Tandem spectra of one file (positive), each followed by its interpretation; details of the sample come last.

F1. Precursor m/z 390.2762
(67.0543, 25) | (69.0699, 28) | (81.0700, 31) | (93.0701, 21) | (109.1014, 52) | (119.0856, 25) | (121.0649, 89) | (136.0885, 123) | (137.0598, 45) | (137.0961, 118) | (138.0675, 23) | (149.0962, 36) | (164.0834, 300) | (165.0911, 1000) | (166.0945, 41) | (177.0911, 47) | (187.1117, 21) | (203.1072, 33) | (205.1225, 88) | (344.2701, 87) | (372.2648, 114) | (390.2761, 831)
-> Formula candidates: C22H36N3O3+ (96% of fragment height). Top candidate: [M+H]+ of C22H35N3O3. Under C22H36N3O3+: main product ions: 372.2648 C22H34N3O2+, 344.2701 C21H34N3O+, 205.1225 C13H17O2+, 177.0911 C11H13O2+, 165.0911 C10H13O2+, 137.0961 C9H13O+, 137.0598 C8H9O2+, 121.0649 C8H9O+, 109.1014 C8H13+. Neutral losses: H2O to 372.2648. Eluted at 8.0 min.

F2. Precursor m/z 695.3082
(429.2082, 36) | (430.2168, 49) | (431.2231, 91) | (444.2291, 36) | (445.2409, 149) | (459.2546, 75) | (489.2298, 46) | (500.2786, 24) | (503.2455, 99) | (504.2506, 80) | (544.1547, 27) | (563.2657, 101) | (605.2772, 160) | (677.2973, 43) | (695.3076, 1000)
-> Likely formula C39H42N4O8 ([M+H]+, ion C39H43N4O8+). Class: Tetrapyrroles and derivatives. Eluted at 8.0 min.
Annotated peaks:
  695.3076 = C39H43N4O8+ (precursor)
  677.2973 = C39H41N4O7+ (H2O lost)
  605.2772 = C36H37N4O5+ (C3H6O3 lost)
  563.2657 = C34H35N4O4+ (C5H8O4 lost)
  500.2786 = C32H38NO4+ (C7H5N3O4 lost)
  444.2291 = C27H30N3O3+
  429.2082 = C29H25N4+
Structure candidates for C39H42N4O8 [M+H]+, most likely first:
  C=Cc1c(C)c2cc3[nH]c(cc4nc(cc5nc(cc1[nH]2)C(C)=C5CCC(=O)OC1OC(CO)C(O)C1O)C(CCC(=O)O)=C4C)c(C)c3C=C (0.44)
  C=Cc1c(C)c2cc3nc(cc4nc(cc5c(C=C)c(C)c(cc1[nH]2)n5C1OC(CO)C(O)C1O)C(C)=C4CCC(=O)O)C(CCC(=O)O)=C3C (in silico) (0.03)
  none of these (0.53)

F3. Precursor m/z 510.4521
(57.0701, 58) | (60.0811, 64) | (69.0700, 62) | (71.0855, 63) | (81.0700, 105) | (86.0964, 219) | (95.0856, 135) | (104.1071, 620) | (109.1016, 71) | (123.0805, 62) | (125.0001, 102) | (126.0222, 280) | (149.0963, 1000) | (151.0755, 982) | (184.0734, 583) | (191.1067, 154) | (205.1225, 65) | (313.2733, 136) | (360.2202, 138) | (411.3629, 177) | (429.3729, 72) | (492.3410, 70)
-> Formula candidates: C31H60NO4+ (83% of fragment height). Under C31H60NO4+: fragment formulas: 429.3729 C29H49O2+, 411.3629 C29H47O+, 313.2733 C19H37O3+, 205.1225 C13H17O2+, 191.1067 C12H15O2+, 151.0755 C9H11O2+, 149.0963 C10H13O+, 123.0805 C8H11O+, 109.1016 C8H13+, 104.1071 C5H14NO+, 95.0856 C7H11+, 86.0964 C5H12N+, 81.0700 C6H9+, 71.0855 C5H11+, 69.0700 C5H9+, 60.0811 C3H10N+, 57.0701 C4H9+. Eluted at 8.0 min.

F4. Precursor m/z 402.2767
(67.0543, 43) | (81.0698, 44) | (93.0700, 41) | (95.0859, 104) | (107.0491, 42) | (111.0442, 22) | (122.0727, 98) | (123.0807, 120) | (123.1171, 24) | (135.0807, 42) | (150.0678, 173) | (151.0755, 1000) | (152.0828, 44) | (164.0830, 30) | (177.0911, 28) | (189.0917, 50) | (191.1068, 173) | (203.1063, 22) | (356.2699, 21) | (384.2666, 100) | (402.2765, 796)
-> Formula candidates: C21H41NO4P+ (100% of fragment height); C23H36N3O3+ (94% of fragment height). Top candidate: [M+H]+ of C21H40NO4P. Under C21H41NO4P+: assigned ions: 384.2666 C21H39NO3P+, 135.0807 C9H11O+, 123.0807 C8H11O+, 107.0491 C7H7O+, 95.0859 C7H11+, 93.0700 C7H9+, 81.0698 C6H9+, 67.0543 C5H7+. Eluted at 8.0 min.

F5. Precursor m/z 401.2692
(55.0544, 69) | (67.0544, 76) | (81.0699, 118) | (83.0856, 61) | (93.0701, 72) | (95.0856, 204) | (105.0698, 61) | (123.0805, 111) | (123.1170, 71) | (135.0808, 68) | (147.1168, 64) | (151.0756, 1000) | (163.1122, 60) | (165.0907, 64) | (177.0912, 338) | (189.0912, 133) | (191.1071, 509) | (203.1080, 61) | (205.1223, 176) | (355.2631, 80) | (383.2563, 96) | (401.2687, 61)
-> [M+H]+ of C25H36O4; best candidate, uncertain: 11'-carboxy-gamma-tocotrienol, CC(=CCCC1(C)CCc2cc(O)c(C)c(C)c2O1)CCC=C(C)CCC(=O)O. Class: Prenol lipids. Eluted at 8.1 min.
Annotated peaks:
  401.2687 = C25H37O4+ (precursor)
  383.2563 = C25H35O3+ (H2O lost)
  355.2631 = C24H35O2+ (CH2O2 lost)
  205.1223 = C13H17O2+ (C12H20O2 lost)
  191.1071 = C12H15O2+
  189.0912 = C12H13O2+
  177.0912 = C11H13O2+
  165.0907 = C10H13O2+
  163.1122 = C11H15O+
  151.0756 = C9H11O2+
  147.1168 = C11H15+
  135.0808 = C9H11O+
  123.1170 = C9H15+
  123.0805 = C8H11O+
  105.0698 = C8H9+
  95.0856 = C7H11+
  93.0701 = C7H9+
  83.0856 = C6H11+
  81.0699 = C6H9+
  67.0544 = C5H7+
  55.0544 = C4H7+
Structure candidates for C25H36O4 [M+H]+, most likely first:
  11'-carboxy-gamma-tocotrienol, CC(=CCCC1(C)CCc2cc(O)c(C)c(C)c2O1)CCC=C(C)CCC(=O)O (0.55)
  none of these (0.45)

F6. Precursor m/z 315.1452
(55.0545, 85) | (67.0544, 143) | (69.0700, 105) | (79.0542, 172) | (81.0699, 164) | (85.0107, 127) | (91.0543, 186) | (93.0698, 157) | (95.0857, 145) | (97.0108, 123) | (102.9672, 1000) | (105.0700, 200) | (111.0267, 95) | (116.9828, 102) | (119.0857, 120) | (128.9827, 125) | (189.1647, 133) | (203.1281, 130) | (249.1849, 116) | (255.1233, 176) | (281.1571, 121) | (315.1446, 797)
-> Formula candidates: C16H27O2S2+ (91% of fragment height). Neutral losses: H2S to 281.1571, C2H4O2 to 255.1233. Fragments with one fitting formula: 119.0857 C9H11+, 105.0700 C8H9+, 95.0857 C7H11+, 93.0698 C7H9+, 91.0543 C7H7+, 81.0699 C6H9+, 79.0542 C6H7+, 69.0700 C5H9+, 67.0544 C5H7+, 55.0545 C4H7+. Eluted at 8.2 min.

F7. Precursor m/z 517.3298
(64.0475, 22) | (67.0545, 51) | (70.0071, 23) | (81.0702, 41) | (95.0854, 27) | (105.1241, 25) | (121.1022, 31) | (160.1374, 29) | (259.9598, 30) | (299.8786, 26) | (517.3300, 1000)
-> Ion formula probably C27H50O7P+. A better scan would help confirm this. Eluted at 8.2 min.

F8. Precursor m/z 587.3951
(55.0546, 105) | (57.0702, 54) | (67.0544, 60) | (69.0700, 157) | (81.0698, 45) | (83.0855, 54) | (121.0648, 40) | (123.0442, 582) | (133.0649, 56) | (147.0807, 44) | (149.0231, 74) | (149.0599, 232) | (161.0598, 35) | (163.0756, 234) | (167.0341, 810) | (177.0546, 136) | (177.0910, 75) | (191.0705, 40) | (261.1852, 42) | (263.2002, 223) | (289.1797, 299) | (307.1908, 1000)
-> Tentatively Integracin B, CCCC(O)CCCCCCCc1cc(O)cc(O)c1C(=O)OC(CCC)CCCCCCCc1cc(O)cc(O)c1 or a related isomer (C35H54O7, [M+H]+). Class: Benzene and substituted derivatives. Eluted at 8.2 min.
Annotated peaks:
  307.1908 = C18H27O4+
  289.1797 = C18H25O3+
  263.2002 = C17H27O2+
  261.1852 = C17H25O2+
  191.0705 = C11H11O3+
  177.0910 = C11H13O2+
  177.0546 = C10H9O3+
  167.0341 = C8H7O4+
  163.0756 = C10H11O2+
  149.0599 = C9H9O2+
  149.0231 = C8H5O3+
  147.0807 = C10H11O+
  133.0649 = C9H9O+
  123.0442 = C7H7O2+
  121.0648 = C8H9O+
  83.0855 = C6H11+
  81.0698 = C6H9+
  69.0700 = C5H9+
  67.0544 = C5H7+
  57.0702 = C4H9+
  55.0546 = C4H7+
Structure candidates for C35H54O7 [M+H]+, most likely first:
  Integracin B, CCCC(O)CCCCCCCc1cc(O)cc(O)c1C(=O)OC(CCC)CCCCCCCc1cc(O)cc(O)c1 (0.60)
  none of these (0.40)

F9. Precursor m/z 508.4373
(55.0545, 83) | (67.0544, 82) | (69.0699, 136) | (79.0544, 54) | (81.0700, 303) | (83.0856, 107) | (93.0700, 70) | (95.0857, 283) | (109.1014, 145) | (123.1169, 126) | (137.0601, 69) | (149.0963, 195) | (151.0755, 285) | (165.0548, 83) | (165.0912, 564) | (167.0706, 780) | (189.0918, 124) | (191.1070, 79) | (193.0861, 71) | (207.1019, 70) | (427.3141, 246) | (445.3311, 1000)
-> Likely formula C31H54O4 ([M+NH4]+, ion C31H58NO4+). A better scan would help confirm this. Eluted at 8.2 min.
Annotated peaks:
  207.1019 = C12H15O3+
  193.0861 = C11H13O3+
  191.1070 = C12H15O2+
  189.0918 = C12H13O2+
  167.0706 = C9H11O3+
  165.0912 = C10H13O2+
  165.0548 = C9H9O3+
  151.0755 = C9H11O2+
  149.0963 = C10H13O+
  137.0601 = C8H9O2+
  123.1169 = C9H15+
  109.1014 = C8H13+
  95.0857 = C7H11+
  93.0700 = C7H9+
  83.0856 = C6H11+
  81.0700 = C6H9+
  79.0544 = C6H7+
  69.0699 = C5H9+
  67.0544 = C5H7+
  55.0545 = C4H7+

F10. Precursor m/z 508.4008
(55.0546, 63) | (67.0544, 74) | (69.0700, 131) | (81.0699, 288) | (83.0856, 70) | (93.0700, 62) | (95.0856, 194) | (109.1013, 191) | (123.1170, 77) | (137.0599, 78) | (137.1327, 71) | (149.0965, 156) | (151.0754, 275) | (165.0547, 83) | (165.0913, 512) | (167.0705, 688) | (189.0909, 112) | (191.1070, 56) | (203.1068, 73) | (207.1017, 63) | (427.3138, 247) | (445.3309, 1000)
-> Likely formula C30H50O5 ([M+NH4]+, ion C30H54NO5+). A better scan would help confirm this. Eluted at 8.2 min.
Annotated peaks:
  445.3309 = C28H45O4+ (C2H9NO lost)
  207.1017 = C12H15O3+
  203.1068 = C13H15O2+
  191.1070 = C12H15O2+
  189.0909 = C12H13O2+
  167.0705 = C9H11O3+
  165.0913 = C10H13O2+
  165.0547 = C9H9O3+
  151.0754 = C9H11O2+
  149.0965 = C10H13O+
  137.1327 = C10H17+
  137.0599 = C8H9O2+
  123.1170 = C9H15+
  109.1013 = C8H13+
  95.0856 = C7H11+
  93.0700 = C7H9+
  83.0856 = C6H11+
  81.0699 = C6H9+
  69.0700 = C5H9+
  67.0544 = C5H7+
  55.0546 = C4H7+

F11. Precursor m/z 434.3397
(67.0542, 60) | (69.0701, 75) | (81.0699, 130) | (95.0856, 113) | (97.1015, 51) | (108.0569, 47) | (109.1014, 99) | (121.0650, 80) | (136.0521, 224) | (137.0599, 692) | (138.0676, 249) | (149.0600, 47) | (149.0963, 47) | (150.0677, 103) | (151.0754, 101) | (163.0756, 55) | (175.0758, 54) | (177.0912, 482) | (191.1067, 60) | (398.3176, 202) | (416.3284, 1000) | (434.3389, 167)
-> Formula candidates: C25H44N3O3+ (100% of fragment height). Top candidate: [M+H]+ of C25H43N3O3. Under C25H44N3O3+: main product ions: 416.3284 C25H42N3O2+, 398.3176 C25H40N3O+, 191.1067 C12H15O2+, 177.0912 C11H13O2+, 175.0758 C11H11O2+, 163.0756 C10H11O2+, 151.0754 C9H11O2+, 149.0963 C10H13O+, 149.0600 C9H9O2+, 137.0599 C8H9O2+, 121.0650 C8H9O+, 109.1014 C8H13+, 97.1015 C7H13+, 95.0856 C7H11+, 81.0699 C6H9+, 69.0701 C5H9+, 67.0542 C5H7+. Neutral losses: H2O to 416.3284, 2 H2O to 398.3176. Eluted at 8.2 min.

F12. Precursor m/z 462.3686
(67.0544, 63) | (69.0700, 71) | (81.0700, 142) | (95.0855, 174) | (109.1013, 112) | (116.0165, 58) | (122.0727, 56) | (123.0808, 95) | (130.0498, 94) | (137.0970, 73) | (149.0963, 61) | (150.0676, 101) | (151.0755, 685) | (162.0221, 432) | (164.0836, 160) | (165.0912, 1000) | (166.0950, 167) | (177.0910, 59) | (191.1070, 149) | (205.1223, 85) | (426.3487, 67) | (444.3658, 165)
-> Ion formula probably C29H49O4+. What was isolated is the M+1 isotope of that ion. Eluted at 8.2 min.

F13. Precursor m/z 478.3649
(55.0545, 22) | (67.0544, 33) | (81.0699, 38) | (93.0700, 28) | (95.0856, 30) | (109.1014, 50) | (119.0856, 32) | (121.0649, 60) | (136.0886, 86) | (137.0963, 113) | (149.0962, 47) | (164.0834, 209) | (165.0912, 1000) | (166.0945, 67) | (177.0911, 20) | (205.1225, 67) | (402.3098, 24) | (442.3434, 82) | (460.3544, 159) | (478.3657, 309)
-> Formula candidates: C27H48N3O4+ (97% of fragment height). Top candidate: [M+H]+ of C27H47N3O4. Under C27H48N3O4+: peaks explained: 460.3544 C27H46N3O3+, 442.3434 C27H44N3O2+, 205.1225 C13H17O2+, 165.0912 C10H13O2+, 149.0962 C10H13O+, 137.0963 C9H13O+, 121.0649 C8H9O+, 109.1014 C8H13+. Neutral losses: H2O to 460.3544. Eluted at 8.2 min.

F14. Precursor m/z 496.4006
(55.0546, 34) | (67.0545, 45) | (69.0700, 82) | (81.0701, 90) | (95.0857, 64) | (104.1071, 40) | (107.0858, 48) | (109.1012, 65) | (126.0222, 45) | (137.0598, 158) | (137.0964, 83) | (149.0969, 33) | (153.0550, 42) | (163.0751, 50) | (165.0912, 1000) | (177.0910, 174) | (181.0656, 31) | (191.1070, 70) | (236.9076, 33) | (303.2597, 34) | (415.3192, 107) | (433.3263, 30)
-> Likely formula C29H50O5 ([M+NH4]+, ion C29H54NO5+). Class: Prenol lipids. Eluted at 8.2 min.
Annotated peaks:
  415.3192 = C27H43O3+ (C2H11NO2 lost)
  191.1070 = C12H15O2+
  177.0910 = C11H13O2+
  165.0912 = C10H13O2+
  163.0751 = C10H11O2+
  153.0550 = C8H9O3+
  137.0964 = C9H13O+
  137.0598 = C8H9O2+
  109.1012 = C8H13+
  107.0858 = C8H11+
  95.0857 = C7H11+
  81.0701 = C6H9+
  69.0700 = C5H9+
  67.0545 = C5H7+
Structure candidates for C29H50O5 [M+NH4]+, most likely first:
  Cc1c(C)c2c(c(C)c1O)CCC(C)(CCCC(C)CCCC(C)(O)CCC(O)C(C)(C)O)O2 (0.04)
  Cc1c(C)c2c(c(C)c1O)CCC(C)(CCCC(CO)CCCC(CO)CCCC(C)CO)O2 (0.04)
  Cc1c(C)c(O)c(CCC(C)(O)CCCC(C)CCCC(C)CCCC(C)C(=O)O)c(C)c1O (in silico) (0.03)
  none of these (0.89)

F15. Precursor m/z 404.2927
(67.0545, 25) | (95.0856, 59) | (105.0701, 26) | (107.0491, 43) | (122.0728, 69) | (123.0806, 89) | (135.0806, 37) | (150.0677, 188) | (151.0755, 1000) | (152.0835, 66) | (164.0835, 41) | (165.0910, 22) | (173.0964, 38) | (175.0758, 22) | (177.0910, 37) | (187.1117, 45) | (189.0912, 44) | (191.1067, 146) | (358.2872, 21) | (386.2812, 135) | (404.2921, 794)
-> Formula candidates: C21H43NO4P+ (100% of fragment height); C23H38N3O3+ (97% of fragment height). Top candidate: [M+H]+ of C21H42NO4P. Under C21H43NO4P+: assigned ions: 386.2812 C21H41NO3P+, 187.1117 C13H15O+, 123.0806 C8H11O+, 107.0491 C7H7O+, 95.0856 C7H11+. Neutral losses: H2O to 386.2812. Eluted at 8.3 min.

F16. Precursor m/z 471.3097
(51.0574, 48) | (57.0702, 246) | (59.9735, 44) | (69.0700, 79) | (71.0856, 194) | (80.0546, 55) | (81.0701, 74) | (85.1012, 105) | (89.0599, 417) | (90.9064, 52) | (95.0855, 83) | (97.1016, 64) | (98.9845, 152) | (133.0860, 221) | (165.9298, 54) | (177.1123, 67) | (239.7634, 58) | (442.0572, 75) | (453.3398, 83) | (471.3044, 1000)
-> Fragments with one fitting formula: 133.0860 C6H13O3+, 97.1016 C7H13+, 95.0855 C7H11+, 89.0599 C4H9O2+, 85.1012 C6H13+, 81.0701 C6H9+, 71.0856 C5H11+, 69.0700 C5H9+, 57.0702 C4H9+. Eluted at 8.3 min.

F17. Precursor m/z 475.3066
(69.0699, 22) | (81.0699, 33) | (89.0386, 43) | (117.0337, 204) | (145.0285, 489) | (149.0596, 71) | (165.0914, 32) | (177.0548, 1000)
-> Tentatively COc1cc(C=CC(=O)OCCCCCCCCC=CCCCCCCCC(=O)O)ccc1O or a related isomer (C28H42O6, [M+H]+). Class: Cinnamic acids and derivatives. Eluted at 8.4 min.
Annotated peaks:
  177.0548 = C10H9O3+
  149.0596 = C9H9O2+
  145.0285 = C9H5O2+
  117.0337 = C8H5O+
  89.0386 = C7H5+
Structure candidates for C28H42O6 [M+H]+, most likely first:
  COc1cc(C=CC(=O)OCCCCCCCCC=CCCCCCCCC(=O)O)ccc1O (0.24)
  COC(=O)C=CCCCCCCCCCCCCCCOC(=O)C=Cc1ccc(O)c(OC)c1 (0.12)
  CCCCCCC(CC=CCCCCCCCC(=O)O)OC(=O)C=Cc1ccc(O)c(OC)c1 (0.07)
  none of these (0.57)

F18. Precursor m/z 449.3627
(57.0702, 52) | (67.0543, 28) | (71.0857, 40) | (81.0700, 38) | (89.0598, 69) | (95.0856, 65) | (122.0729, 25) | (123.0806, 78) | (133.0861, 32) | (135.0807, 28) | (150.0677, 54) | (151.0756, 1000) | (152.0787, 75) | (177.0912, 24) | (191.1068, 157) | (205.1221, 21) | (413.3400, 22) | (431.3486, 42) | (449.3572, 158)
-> Ion formula C28H49O4+; adduct and structure open. A better scan would help confirm this. Eluted at 8.4 min.
Annotated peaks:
  449.3572 = C28H49O4+ (precursor)
  191.1068 = C12H15O2+
  151.0756 = C9H11O2+
  123.0806 = C8H11O+
  95.0856 = C7H11+
  71.0857 = C5H11+
  57.0702 = C4H9+

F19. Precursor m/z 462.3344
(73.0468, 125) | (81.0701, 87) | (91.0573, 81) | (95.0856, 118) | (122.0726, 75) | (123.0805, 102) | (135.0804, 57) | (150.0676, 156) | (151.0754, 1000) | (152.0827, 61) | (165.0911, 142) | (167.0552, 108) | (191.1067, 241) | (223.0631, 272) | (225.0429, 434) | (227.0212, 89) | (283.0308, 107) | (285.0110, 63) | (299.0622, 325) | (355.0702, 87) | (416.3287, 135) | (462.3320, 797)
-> Reads as siloxane background ion. Eluted at 8.4 min.

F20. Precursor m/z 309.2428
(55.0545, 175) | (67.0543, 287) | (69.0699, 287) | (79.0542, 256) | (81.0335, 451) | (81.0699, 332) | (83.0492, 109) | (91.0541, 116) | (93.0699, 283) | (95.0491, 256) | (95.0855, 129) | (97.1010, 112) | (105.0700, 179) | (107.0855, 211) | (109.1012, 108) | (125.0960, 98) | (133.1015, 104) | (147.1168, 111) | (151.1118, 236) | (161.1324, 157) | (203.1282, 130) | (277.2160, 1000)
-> Tentatively the lipid FA 18:3;O methyl ester (C19H32O3, [M+H]+). Eluted at 8.5 min.
Annotated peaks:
  277.2160 = C18H29O2+ (CH4O lost)
  161.1324 = C12H17+ (C7H16O3 lost)
  151.1118 = C10H15O+ (C9H18O2 lost)
  147.1168 = C11H15+ (C8H18O3 lost)
  133.1015 = C10H13+ (C9H20O3 lost)
  125.0960 = C8H13O+ (C11H20O2 lost)
  109.1012 = C8H13+
  107.0855 = C8H11+
  105.0700 = C8H9+
  97.1010 = C7H13+
  95.0855 = C7H11+
  95.0491 = C6H7O+
  93.0699 = C7H9+
  91.0541 = C7H7+
  83.0492 = C5H7O+
  81.0699 = C6H9+
  81.0335 = C5H5O+
  79.0542 = C6H7+
  69.0699 = C5H9+
  67.0543 = C5H7+
  55.0545 = C4H7+

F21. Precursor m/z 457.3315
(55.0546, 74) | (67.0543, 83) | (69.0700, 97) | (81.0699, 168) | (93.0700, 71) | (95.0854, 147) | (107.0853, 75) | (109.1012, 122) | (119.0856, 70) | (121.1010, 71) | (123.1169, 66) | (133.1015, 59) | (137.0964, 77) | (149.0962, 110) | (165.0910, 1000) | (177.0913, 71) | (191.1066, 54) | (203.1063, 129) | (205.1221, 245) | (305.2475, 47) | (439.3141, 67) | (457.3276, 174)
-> Tentatively CC(=CCCC(C)=CCCC1(C)CCc2c(C)c(O)c(C)c(C)c2O1)CCC=C(CO)CO or a related isomer (C29H44O4, [M+H]+). Class: Prenol lipids. Eluted at 8.5 min.
Annotated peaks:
  457.3276 = C29H45O4+ (precursor)
  305.2475 = C20H33O2+ (C9H12O2 lost)
  205.1221 = C13H17O2+
  203.1063 = C13H15O2+
  191.1066 = C12H15O2+
  177.0913 = C11H13O2+
  165.0910 = C10H13O2+
  149.0962 = C10H13O+
  137.0964 = C9H13O+
  133.1015 = C10H13+
  123.1169 = C9H15+
  121.1010 = C9H13+
  119.0856 = C9H11+
  109.1012 = C8H13+
  107.0853 = C8H11+
  95.0854 = C7H11+
  93.0700 = C7H9+
  81.0699 = C6H9+
  69.0700 = C5H9+
  67.0543 = C5H7+
  55.0546 = C4H7+
Structure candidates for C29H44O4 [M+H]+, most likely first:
  CC(=CCCC(C)=CCCC1(C)CCc2c(C)c(O)c(C)c(C)c2O1)CCC=C(CO)CO (0.15)
  CC(=CCCC1(C)CCc2c(C)c(O)c(C)c(C)c2O1)CCC=C(C)CCCC(C)C(=O)O (in silico) (0.05)
  none of these (0.80)

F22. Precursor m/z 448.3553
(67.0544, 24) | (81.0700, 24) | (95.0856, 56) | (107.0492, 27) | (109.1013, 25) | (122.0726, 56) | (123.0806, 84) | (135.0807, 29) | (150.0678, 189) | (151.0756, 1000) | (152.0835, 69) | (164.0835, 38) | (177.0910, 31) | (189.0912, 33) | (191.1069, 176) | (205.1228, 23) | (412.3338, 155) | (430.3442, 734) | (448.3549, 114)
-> Formula candidates: C24H51NO4P+ (100% of fragment height); C25H51ClNO3+ (100% of fragment height). Neutral losses: H2O to 430.3442, 2 H2O to 412.3338. Fragments with one fitting formula: 151.0756 C9H11O2+, 123.0806 C8H11O+, 95.0856 C7H11+. Eluted at 8.5 min.

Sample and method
Species: Mus musculus
Instrument: Q Exactive
Study: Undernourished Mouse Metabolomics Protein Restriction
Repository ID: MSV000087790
